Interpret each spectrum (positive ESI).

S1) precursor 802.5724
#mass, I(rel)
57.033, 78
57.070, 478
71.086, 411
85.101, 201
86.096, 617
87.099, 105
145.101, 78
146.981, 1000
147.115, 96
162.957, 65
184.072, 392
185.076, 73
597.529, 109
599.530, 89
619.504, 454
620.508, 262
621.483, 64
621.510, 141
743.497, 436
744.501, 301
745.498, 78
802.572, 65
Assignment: Ion formula probably C45H82NNaO7P+. (p = 0.53). RT 9.3 min.

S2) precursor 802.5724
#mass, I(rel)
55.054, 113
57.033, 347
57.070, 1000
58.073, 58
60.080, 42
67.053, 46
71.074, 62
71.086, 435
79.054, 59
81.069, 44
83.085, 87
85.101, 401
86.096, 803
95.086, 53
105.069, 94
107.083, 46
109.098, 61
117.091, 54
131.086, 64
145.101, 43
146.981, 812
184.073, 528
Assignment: Small ions: 131.086 C10H11+, 86.096 C5H12N+, 85.101 C6H13+, 83.085 C6H11+, 71.086 C5H11+, 57.070 C4H9+, 57.033 C3H5O+, 55.054 C4H7+. RT 9.3 min.

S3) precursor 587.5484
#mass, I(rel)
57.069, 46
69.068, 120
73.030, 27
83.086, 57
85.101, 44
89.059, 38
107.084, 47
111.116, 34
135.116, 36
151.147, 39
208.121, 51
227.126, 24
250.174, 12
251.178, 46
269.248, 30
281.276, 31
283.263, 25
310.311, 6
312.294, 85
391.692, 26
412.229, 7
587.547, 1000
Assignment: Small ions: 151.147 C11H19+, 135.116 C10H15+, 89.059 C4H9O2+, 85.101 C6H13+, 83.086 C6H11+. RT 9.3 min.

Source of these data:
Organism or sample type: Tunicata
Acquired on: 6545 Q-TOF LC/MS
Preparation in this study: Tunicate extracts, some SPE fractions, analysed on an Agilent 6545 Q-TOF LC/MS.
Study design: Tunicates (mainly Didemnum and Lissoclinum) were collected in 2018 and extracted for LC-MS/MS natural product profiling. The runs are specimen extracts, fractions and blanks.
Material: tunicate
Method: Agilent 6545 Q-TOF LC/MS
Data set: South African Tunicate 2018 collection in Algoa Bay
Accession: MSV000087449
